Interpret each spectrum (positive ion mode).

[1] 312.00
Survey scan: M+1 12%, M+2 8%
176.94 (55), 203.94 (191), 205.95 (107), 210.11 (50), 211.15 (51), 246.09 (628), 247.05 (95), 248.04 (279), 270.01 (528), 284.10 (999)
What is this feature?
Likely inorganic or metal-containing ion. This scan alone may not settle the call. Confidence 0.78. Retention 2.5 min. CE 35.

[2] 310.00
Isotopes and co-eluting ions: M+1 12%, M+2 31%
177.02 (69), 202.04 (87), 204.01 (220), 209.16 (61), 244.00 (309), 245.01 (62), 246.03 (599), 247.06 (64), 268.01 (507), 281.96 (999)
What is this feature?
Likely inorganic or metal-containing ion. This scan alone may not settle the call. Confidence 0.78. Retention 2.5 min. CE 35.

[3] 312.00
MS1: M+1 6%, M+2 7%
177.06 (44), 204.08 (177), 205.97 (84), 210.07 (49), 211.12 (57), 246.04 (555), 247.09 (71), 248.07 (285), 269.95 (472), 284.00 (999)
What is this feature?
Likely inorganic or metal-containing ion. This scan alone may not settle the call. Confidence 0.78. Retention 2.5 min. CE 35.

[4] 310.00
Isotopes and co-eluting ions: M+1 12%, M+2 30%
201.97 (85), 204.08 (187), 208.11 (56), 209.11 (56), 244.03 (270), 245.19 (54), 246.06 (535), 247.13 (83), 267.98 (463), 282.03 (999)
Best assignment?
Likely inorganic or metal-containing ion. This scan alone may not settle the call. Confidence 0.78. Retention 2.5 min. CE 35.

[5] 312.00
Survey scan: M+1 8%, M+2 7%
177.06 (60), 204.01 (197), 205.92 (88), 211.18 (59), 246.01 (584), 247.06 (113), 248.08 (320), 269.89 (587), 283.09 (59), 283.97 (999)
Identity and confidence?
Likely inorganic or metal-containing ion. This scan alone may not settle the call. Confidence 0.78. Retention 2.6 min. CE 35.

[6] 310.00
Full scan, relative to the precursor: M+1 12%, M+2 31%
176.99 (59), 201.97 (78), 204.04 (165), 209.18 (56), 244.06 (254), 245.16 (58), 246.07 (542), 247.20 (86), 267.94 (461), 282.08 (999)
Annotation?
Likely inorganic or metal-containing ion. This scan alone may not settle the call. Confidence 0.78. Retention 2.6 min. CE 35.

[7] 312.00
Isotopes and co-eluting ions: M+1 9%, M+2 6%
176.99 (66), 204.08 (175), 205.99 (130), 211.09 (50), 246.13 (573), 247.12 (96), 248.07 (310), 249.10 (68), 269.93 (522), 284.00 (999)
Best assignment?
Likely inorganic or metal-containing ion. This scan alone may not settle the call. Confidence 0.78. Retention 2.6 min. CE 35.

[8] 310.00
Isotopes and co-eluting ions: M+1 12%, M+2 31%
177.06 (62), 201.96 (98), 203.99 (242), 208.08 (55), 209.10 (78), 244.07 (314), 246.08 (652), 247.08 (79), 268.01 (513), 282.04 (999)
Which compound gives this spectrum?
Likely inorganic or metal-containing ion. This scan alone may not settle the call. Confidence 0.78. Retention 2.6 min. CE 35.

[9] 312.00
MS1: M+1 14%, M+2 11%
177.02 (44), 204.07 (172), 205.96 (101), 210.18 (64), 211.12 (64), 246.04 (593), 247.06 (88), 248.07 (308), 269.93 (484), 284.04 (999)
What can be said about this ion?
Likely inorganic or metal-containing ion. This scan alone may not settle the call. Confidence 0.78. Retention 2.6 min. CE 35.

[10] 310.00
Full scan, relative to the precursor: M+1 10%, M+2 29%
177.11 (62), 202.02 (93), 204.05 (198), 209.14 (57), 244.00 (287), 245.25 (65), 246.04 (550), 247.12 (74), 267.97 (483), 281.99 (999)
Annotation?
Likely inorganic or metal-containing ion. This scan alone may not settle the call. Confidence 0.78. Retention 2.6 min. CE 35.

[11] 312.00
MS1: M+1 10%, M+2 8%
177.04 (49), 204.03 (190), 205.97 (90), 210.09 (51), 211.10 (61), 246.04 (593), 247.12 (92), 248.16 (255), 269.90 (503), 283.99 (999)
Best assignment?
Likely inorganic or metal-containing ion. This scan alone may not settle the call. Confidence 0.78. Retention 2.6 min. CE 35.

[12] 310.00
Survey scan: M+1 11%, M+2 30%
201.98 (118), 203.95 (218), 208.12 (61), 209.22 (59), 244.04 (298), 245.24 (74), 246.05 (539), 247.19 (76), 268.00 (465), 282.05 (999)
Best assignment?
Likely inorganic or metal-containing ion. This scan alone may not settle the call. Confidence 0.78. Retention 2.7 min. CE 35.

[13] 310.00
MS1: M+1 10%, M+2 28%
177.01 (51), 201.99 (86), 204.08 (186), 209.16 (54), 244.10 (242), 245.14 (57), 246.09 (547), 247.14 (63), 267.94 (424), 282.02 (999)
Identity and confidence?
Likely inorganic or metal-containing ion. This scan alone may not settle the call. Confidence 0.78. Retention 2.7 min. CE 35.

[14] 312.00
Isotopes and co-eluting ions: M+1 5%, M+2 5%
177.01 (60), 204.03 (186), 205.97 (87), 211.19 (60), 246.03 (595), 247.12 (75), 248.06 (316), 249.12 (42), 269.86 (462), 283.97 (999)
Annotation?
Likely inorganic or metal-containing ion. This scan alone may not settle the call. Confidence 0.78. Retention 2.7 min. CE 35.

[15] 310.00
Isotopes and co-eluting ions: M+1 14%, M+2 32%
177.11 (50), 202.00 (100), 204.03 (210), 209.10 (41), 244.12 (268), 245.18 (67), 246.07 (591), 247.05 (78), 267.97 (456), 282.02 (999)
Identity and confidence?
Likely inorganic or metal-containing ion. This scan alone may not settle the call. Confidence 0.78. Retention 2.7 min. CE 35.

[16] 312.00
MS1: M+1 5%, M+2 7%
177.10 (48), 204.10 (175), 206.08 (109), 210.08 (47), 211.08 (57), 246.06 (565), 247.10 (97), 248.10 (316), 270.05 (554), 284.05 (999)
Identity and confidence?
Likely inorganic or metal-containing ion. This scan alone may not settle the call. Confidence 0.78. Retention 2.7 min. CE 35.

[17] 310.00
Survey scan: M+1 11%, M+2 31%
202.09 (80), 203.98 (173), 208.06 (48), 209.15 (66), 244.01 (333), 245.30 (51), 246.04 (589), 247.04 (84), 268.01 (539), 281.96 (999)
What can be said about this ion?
Likely inorganic or metal-containing ion. This scan alone may not settle the call. Confidence 0.78. Retention 2.7 min. CE 35.

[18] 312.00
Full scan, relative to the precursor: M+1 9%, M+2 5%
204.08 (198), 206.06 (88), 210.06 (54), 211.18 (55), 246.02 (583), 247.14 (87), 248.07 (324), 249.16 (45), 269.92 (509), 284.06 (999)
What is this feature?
Likely inorganic or metal-containing ion. This scan alone may not settle the call. Confidence 0.78. Retention 2.7 min. CE 35.

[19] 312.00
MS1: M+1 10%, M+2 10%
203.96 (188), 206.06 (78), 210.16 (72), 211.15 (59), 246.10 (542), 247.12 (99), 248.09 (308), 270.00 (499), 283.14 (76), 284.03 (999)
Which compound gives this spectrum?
Likely inorganic or metal-containing ion. This scan alone may not settle the call. Confidence 0.78. Retention 2.8 min. CE 35.

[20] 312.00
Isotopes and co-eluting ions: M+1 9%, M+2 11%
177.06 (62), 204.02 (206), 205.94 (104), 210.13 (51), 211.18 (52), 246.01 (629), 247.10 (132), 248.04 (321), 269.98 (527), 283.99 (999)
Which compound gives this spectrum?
Likely inorganic or metal-containing ion. This scan alone may not settle the call. Confidence 0.78. Retention 2.8 min. CE 35.

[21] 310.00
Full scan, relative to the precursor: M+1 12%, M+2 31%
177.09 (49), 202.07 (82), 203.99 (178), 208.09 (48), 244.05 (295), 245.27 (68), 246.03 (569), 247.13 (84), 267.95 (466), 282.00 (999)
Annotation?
Likely inorganic or metal-containing ion. This scan alone may not settle the call. Confidence 0.78. Retention 2.8 min. CE 35.

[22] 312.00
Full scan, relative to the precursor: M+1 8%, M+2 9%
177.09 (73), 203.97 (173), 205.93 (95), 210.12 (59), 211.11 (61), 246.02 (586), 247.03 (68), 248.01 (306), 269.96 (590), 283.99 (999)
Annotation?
Likely inorganic or metal-containing ion. This scan alone may not settle the call. Confidence 0.78. Retention 2.8 min. CE 35.

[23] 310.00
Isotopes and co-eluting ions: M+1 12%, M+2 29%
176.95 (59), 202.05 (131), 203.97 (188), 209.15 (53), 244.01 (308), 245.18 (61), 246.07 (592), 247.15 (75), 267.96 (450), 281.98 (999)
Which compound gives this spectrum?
Likely inorganic or metal-containing ion. This scan alone may not settle the call. Confidence 0.78. Retention 2.8 min. CE 35.

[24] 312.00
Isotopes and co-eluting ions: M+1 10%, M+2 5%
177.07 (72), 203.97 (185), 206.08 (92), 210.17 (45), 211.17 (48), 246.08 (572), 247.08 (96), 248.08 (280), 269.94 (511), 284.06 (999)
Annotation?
Likely inorganic or metal-containing ion. This scan alone may not settle the call. Confidence 0.78. Retention 2.8 min. CE 35.

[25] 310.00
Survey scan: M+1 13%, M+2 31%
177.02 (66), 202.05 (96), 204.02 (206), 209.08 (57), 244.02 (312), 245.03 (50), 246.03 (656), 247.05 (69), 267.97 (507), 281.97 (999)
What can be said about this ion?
Likely inorganic or metal-containing ion. This scan alone may not settle the call. Confidence 0.78. Retention 2.9 min. CE 35.

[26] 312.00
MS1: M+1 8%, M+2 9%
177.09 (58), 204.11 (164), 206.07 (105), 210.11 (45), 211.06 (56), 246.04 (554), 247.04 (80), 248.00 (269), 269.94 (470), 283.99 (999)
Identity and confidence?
Likely inorganic or metal-containing ion. This scan alone may not settle the call. Confidence 0.78. Retention 2.9 min. CE 35.

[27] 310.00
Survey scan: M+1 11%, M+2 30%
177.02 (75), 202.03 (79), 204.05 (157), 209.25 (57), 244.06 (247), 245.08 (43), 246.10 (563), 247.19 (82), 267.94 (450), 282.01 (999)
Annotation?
Likely inorganic or metal-containing ion. This scan alone may not settle the call. Confidence 0.78. Retention 2.9 min. CE 35.

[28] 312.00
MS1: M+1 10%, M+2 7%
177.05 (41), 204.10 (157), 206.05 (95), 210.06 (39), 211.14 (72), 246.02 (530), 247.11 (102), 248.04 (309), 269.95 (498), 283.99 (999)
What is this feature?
Likely inorganic or metal-containing ion. Confidence 0.80. Retention 2.9 min. CE 35.

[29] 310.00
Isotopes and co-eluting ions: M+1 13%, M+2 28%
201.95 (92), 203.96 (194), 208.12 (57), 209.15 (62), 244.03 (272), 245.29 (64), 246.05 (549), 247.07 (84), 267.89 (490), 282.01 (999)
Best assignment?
Likely inorganic or metal-containing ion. This scan alone may not settle the call. Confidence 0.78. Retention 2.9 min. CE 35.

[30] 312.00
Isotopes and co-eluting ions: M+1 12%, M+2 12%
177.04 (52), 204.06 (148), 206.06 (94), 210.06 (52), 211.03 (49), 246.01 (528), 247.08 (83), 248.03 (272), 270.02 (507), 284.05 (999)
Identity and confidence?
Likely inorganic or metal-containing ion. This scan alone may not settle the call. Confidence 0.78. Retention 2.9 min. CE 35.

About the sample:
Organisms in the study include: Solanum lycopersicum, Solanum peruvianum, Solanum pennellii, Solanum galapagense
MS platform: LTQ-FT (Thermo Fisher Scientific)
This injection: organism: Solanum lycopersicum; tissue: fruit; cultivar: Micro-Tom
Data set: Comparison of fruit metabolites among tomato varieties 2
